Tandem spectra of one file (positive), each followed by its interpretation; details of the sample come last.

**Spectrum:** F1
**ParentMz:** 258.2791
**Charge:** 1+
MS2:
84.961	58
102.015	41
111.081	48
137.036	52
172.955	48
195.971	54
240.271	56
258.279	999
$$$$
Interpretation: Best ion formula, uncertain: C16H36NO+. It comes off at 4.3 min.

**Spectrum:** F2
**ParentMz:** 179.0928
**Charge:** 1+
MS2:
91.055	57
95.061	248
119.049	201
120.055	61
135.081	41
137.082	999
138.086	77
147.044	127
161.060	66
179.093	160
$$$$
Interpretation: Neutral losses: C2H2O to 137.082. Best ion formula, uncertain: C8H11N4O+. This scan alone may not settle the call. It comes off at 4.4 min.

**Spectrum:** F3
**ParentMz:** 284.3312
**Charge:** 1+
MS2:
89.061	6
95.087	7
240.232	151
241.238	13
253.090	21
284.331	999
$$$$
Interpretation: Best ion formula, uncertain: C19H42N+. This scan alone may not settle the call. It comes off at 4.5 min.

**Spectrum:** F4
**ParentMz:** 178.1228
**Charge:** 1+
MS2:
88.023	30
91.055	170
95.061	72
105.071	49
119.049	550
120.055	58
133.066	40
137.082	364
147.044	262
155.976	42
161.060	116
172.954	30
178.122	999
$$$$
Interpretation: Neutral losses: C3H9N to 119.049. Ion formula C11H16NO+; adduct and structure open. This scan alone may not settle the call. It comes off at 4.8 min.

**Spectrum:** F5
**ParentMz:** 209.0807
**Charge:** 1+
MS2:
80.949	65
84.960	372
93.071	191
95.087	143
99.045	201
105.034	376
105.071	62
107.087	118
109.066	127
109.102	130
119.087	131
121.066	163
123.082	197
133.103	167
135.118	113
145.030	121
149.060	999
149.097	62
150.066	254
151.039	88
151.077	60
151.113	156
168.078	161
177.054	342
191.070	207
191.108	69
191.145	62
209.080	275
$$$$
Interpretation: Neutral losses: H2O to 191.070, CH4O to 177.054, C2H4O2 to 149.060. Main product ions: 177.054 C10H9O3+, 149.060 C9H9O2+, 105.034 C7H5O+. Likely formula C11H12O4 ([M+H]+, ion C11H13O4+). It comes off at 4.9 min.
Candidates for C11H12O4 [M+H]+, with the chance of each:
methyl 2-methoxy-3-oxo-3-phenylpropanoate, COC(=O)C(OC)C(=O)c1ccccc1 (7%)
3,3-dimethoxy-1-phenylpropane-1,2-dione, COC(OC)C(=O)C(=O)c1ccccc1 (4%)
none of these (89%)

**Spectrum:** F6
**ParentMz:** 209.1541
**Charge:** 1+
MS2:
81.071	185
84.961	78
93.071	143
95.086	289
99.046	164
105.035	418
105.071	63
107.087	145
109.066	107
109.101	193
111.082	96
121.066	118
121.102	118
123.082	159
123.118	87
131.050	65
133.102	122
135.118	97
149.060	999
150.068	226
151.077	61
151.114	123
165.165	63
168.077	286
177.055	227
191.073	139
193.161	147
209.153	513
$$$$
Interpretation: Ion formula C13H21O2+; adduct and structure open. This scan alone may not settle the call. It comes off at 5.0 min.

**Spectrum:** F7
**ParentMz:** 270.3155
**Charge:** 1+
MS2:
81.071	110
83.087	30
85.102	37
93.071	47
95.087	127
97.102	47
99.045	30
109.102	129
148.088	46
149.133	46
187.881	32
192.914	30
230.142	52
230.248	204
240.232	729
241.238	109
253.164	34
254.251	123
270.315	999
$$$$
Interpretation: Best ion formula, uncertain: C18H40N+. It comes off at 5.0 min.

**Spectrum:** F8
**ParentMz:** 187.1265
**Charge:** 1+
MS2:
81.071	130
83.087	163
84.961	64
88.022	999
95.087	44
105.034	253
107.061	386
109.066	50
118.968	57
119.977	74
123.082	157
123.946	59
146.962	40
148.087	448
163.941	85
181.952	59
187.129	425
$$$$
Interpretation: Assigned ions: 95.087 C7H11+, 88.022 C3H6NS+, 81.071 C6H9+. Best ion formula, uncertain: C9H19N2S+. It comes off at 5.0 min.

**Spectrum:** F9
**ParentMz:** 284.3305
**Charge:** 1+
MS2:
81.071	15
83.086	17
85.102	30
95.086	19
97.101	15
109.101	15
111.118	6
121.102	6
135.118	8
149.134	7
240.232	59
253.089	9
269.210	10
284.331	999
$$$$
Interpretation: Best ion formula, uncertain: C19H42N+. This scan alone may not settle the call. It comes off at 5.4 min.

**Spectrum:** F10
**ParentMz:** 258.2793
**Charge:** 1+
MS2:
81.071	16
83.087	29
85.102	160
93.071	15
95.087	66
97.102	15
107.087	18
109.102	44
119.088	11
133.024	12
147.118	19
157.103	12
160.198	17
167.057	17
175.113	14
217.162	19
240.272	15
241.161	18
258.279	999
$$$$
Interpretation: Ion formula C16H36NO+; adduct and structure open. This scan alone may not settle the call. It comes off at 5.4 min.

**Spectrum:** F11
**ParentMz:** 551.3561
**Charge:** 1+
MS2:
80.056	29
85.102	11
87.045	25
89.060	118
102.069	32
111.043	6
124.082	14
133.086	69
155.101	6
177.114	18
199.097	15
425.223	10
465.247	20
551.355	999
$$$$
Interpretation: Likely formula C29H52O8 ([M+Na]+, ion C29H52NaO8+). This scan alone may not settle the call. It comes off at 5.5 min.
Candidates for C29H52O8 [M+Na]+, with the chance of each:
CCCCCCC(C)(C)c1ccc(OCCOCCOCCOCCOCCOCCOCCO)cc1 (39%)
CCC(C)(C)CC(C)(C)c1ccc(OCCOCCOCCOCCOCCOCCOCCO)cc1 (in silico) (3%)
none of these (58%)

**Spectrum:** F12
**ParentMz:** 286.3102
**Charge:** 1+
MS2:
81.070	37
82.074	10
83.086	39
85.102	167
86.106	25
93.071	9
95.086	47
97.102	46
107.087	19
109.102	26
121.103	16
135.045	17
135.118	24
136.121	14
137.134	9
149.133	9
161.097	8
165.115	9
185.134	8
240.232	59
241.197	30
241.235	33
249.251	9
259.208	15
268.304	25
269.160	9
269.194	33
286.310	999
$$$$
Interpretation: Main product ions: 95.086 C7H11+, 85.102 C6H13+. Best ion formula, uncertain: C18H40NO+. It comes off at 5.5 min.

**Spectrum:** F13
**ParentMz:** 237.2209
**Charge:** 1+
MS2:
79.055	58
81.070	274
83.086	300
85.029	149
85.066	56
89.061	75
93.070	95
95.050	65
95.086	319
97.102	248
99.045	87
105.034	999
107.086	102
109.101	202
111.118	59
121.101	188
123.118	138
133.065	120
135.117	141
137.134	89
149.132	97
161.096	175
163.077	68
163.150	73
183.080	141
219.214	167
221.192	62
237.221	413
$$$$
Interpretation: Main product ions: 95.086 C7H11+, 83.086 C6H11+, 81.070 C6H9+. Ion formula C16H29O+; adduct and structure open. It comes off at 5.5 min.

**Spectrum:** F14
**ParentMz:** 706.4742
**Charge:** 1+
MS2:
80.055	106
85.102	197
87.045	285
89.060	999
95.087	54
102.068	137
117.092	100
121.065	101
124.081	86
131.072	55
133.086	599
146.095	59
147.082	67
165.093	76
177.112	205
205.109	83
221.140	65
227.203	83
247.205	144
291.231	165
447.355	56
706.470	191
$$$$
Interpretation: Fragments: 291.231 C19H31O2+, 177.112 C8H17O4+, 133.086 C6H13O3+, 89.060 C4H9O2+, 87.045 C4H7O2+, 85.102 C6H13+. Likely formula C36H64O12 ([M+NH4]+, ion C36H68NO12+). It comes off at 5.6 min.
Candidates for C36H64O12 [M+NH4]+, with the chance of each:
CCCCCCCCCc1ccc(OCCOCCOCCOCCOCCOCCOCCOCCOCCOCCC(=O)O)cc1 (33%)
CCCCCCCCCc1ccc(OCCOCCOCCOCCOCCOCCOCCOCCOCCOCC(=O)OC)cc1 (11%)
CCCCCCCCc1ccc(OCCOCCOCCOCCOCCOCCOCCOCCOCCOCCC(=O)OC)cc1 (5%)
none of these (51%)

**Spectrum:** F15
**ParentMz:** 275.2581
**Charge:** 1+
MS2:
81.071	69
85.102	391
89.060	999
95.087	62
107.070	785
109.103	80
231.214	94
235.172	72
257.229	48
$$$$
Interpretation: Best ion formula, uncertain: C16H35O3+. Another ion of the same compound would help confirm this. It comes off at 5.6 min.

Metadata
Organism or sample type: Homo sapiens
MS platform: Q Exactive
Study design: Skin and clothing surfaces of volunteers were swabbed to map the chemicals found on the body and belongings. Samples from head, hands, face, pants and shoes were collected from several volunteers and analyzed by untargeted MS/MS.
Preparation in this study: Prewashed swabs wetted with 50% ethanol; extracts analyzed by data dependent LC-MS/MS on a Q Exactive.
Material: skin and surface swab
Extract: 50% ethanol swab
Dataset: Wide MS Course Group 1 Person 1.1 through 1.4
